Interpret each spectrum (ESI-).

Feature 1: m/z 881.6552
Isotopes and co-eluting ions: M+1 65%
{"peaks": [[517.3831, 540], [535.3856, 800, "C28H55O9-"], [824.6226, 180, "C51H84O8-•"], [831.5527, 280], [881.6461, 1000, "C54H89O9- precursor"]]}
Assignment: [M+HCOO]- of C53H88O7; a weak lead is CCC=CCC=CCC=CCCCCCCCC(=O)OCC1OC(OC2CCC3(C)C(=CCC4C3CCC3(C)C(C(C)CCC(CC)C(C)C)CCC43)C2)C(O)C(O)C1O or something close to it. A better scan would help confirm this. Confidence 0.67. Eluted at 5.7 min. CE 20.
Candidates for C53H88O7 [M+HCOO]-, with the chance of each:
CCC=CCC=CCC=CCCCCCCCC(=O)OCC1OC(OC2CCC3(C)C(=CCC4C3CCC3(C)C(C(C)CCC(CC)C(C)C)CCC43)C2)C(O)C(O)C1O (0.22)
not listed (0.78)

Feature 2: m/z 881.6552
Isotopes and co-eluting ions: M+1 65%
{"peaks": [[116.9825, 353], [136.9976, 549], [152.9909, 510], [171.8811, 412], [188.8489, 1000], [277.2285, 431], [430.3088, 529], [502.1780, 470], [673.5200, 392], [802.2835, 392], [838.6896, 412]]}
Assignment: Ion formula probably C54H89O9-. A better scan would help confirm this. Eluted at 5.7 min. CE 20.

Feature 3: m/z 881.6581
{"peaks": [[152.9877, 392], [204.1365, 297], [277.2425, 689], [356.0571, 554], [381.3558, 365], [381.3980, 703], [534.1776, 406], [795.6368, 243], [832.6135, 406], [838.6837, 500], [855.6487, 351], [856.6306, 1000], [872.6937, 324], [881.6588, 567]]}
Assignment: Ion formula probably C54H89O9-. A better scan would help confirm this. Much of the strong signal is not assigned to this ion. Eluted at 5.6 min. CE 20.

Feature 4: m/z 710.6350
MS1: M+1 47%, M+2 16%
{"peaks": [[101.9482, 63], [265.2164, 294, "C17H29O2-"], [367.3681, 535], [392.3906, 80, "C26H50NO-"], [410.3894, 217], [411.3943, 115], [422.3750, 66], [422.4248, 115], [651.4000, 77], [664.6265, 1000, "C42H82NO4- (CH2O2 lost)"], [665.6350, 238]]}
Assignment: Ion formula probably C43H84NO6-. Likely class: Sphingolipids. Confidence 0.80. Eluted at 5.9 min. CE 20.

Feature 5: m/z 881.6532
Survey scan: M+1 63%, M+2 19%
{"peaks": [[277.2214, 247], [381.3735, 1000, "C25H49O2-"], [417.2534, 377], [517.3545, 260, "C31H49O6-"], [564.4028, 480, "C33H56O7-•"], [838.6753, 844]]}
Assignment: [M+HCOO]- of C53H88O7; a weak lead is CCC=CCC=CCC=CCCCCCCCC(=O)OCC1OC(OC2CCC3(C)C(=CCC4C3CCC3(C)C(C(C)CCC(CC)C(C)C)CCC43)C2)C(O)C(O)C1O or something close to it. A better scan would help confirm this. Confidence 0.67. Eluted at 5.6 min. CE 20.
Candidates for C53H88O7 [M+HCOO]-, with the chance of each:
CCC=CCC=CCC=CCCCCCCCC(=O)OCC1OC(OC2CCC3(C)C(=CCC4C3CCC3(C)C(C(C)CCC(CC)C(C)C)CCC43)C2)C(O)C(O)C1O (0.22)
not listed (0.78)

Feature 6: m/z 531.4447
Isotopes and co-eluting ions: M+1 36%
{"peaks": [[107.0172, 11], [125.0225, 16], [151.0020, 7], [162.0424, 11], [275.0174, 6], [445.4388, 49, "C31H57O- (C3H2O3 lost)"], [446.4568, 8], [447.4232, 67, "C30H55O2- (C4H4O2 lost)"], [448.4258, 29], [487.4498, 268, "C33H59O2- (CO2 lost)"], [488.4524, 124], [489.4429, 9], [513.4277, 13], [531.4451, 1000, "C34H59O4- precursor"]]}
Assignment: Likely formula C34H60O4 ([M-H]-, ion C34H59O4-). Likely class: Organooxygen compounds. Confidence 0.90. Eluted at 5.6 min. CE 20.
Candidates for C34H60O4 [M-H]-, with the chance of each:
CCCCCCCCCCCCCCCCCCCCCCCCCCCC(=O)c1c(O)cc(O)cc1O (in silico) (0.11)
not listed (0.89)

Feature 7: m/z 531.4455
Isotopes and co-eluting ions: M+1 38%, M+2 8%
{"peaks": [[366.6631, 16], [423.4212, 14, "C28H55O2-"], [445.4443, 21, "C31H57O- (C3H2O3 lost)"], [447.3854, 15, "C29H51O3- (C5H8O lost)"], [447.4174, 29], [448.2161, 37], [448.4305, 13], [449.4336, 11], [459.4611, 20], [469.4358, 17], [487.4543, 315, "C33H59O2- (CO2 lost)"], [488.4478, 140], [514.4202, 11], [531.4447, 1000, "C34H59O4- precursor"]]}
Assignment: Likely formula C34H60O4 ([M-H]-, ion C34H59O4-). Likely class: Organooxygen compounds. A better scan would help confirm this. Confidence 0.84. Eluted at 5.6 min. CE 20.

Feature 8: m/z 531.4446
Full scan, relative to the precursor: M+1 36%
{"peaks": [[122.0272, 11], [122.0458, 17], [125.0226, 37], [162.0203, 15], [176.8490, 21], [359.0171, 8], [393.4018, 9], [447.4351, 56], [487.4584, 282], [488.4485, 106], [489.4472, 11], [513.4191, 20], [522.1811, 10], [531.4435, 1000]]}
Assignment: Ion formula probably C34H59O4-. A better scan would help confirm this. Eluted at 5.6 min. CE 20.

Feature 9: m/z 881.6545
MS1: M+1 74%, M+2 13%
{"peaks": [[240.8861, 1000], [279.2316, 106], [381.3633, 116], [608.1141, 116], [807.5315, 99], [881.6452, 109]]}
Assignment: Ion formula probably C54H89O9-. A better scan would help confirm this. Much of the strong signal is not assigned to this ion. Eluted at 5.6 min. CE 20.

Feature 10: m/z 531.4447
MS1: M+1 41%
{"peaks": [[125.0234, 16, "C6H5O3-"], [151.0035, 14], [373.1016, 10], [419.0941, 6], [421.4449, 9], [445.4308, 32], [446.4539, 7], [447.4230, 84, "C30H55O2- (C4H4O2 lost)"], [487.4559, 245, "C33H59O2- (CO2 lost)"], [488.4569, 132], [489.4604, 8], [513.4338, 14, "C34H57O3- (H2O lost)"], [528.2358, 7], [531.4448, 1000, "C34H59O4- precursor"]]}
Assignment: Likely formula C34H60O4 ([M-H]-, ion C34H59O4-). Likely class: Organooxygen compounds. Confidence 0.88. Eluted at 5.5 min. CE 20.
Candidates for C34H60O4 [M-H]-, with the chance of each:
CCCCCCCCCCCCCCCCCCCCCCCCCCCC(=O)c1c(O)cc(O)cc1O (in silico) (0.11)
not listed (0.89)

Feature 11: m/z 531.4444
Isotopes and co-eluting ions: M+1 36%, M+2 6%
{"peaks": [[122.0378, 7], [125.0247, 25, "C6H5O3-"], [125.0343, 8], [360.3014, 7], [445.4458, 65], [445.6901, 10], [447.4227, 47, "C30H55O2- (C4H4O2 lost)"], [448.4286, 41], [449.4357, 12], [487.4555, 410, "C33H59O2- (CO2 lost)"], [488.4524, 108], [489.4462, 31], [513.4360, 7], [531.4456, 1000, "C34H59O4- precursor"]]}
Assignment: Likely formula C34H60O4 ([M-H]-, ion C34H59O4-). Likely class: Organooxygen compounds. Confidence 0.89. Eluted at 5.5 min. CE 20.
Candidates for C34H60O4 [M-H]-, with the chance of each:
CCCCCCCCCCCCCCCCCCCCCCCCCCCC(=O)c1c(O)cc(O)cc1O (in silico) (0.11)
not listed (0.89)

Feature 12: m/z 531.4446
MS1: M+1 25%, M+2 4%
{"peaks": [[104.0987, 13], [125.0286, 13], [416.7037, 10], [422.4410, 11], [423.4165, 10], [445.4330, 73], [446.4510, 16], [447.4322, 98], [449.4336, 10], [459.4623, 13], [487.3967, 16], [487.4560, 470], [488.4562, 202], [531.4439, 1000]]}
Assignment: Ion formula probably C34H59O4-. A better scan would help confirm this. Eluted at 5.5 min. CE 20.

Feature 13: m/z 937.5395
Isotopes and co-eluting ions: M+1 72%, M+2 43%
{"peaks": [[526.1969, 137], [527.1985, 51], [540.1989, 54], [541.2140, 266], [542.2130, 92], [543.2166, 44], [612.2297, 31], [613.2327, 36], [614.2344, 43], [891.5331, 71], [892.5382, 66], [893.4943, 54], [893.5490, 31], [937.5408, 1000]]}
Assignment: Neutral losses: CO2 to 893.5490, CH2O2 to 891.5331. Eluted at 5.5 min. CE 20.

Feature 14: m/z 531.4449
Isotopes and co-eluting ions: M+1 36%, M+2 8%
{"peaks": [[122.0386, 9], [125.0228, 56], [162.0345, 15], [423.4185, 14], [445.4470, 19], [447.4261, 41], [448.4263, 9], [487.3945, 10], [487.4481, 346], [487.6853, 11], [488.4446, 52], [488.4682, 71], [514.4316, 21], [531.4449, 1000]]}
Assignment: Ion formula probably C34H59O4-. A better scan would help confirm this. Eluted at 5.6 min. CE 20.

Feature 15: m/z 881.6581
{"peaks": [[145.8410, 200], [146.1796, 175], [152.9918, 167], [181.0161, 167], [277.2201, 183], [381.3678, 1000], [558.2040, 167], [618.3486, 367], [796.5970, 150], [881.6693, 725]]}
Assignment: Ion formula probably C54H89O9-. A better scan would help confirm this. Much of the strong signal is not assigned to this ion. Eluted at 5.6 min. CE 20.

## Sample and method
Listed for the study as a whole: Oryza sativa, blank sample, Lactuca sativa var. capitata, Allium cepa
MS platform: Waters Xevo G2 Q-Tof
Sample: tissue: pericarp; organism: Cucurbita maxima
Title: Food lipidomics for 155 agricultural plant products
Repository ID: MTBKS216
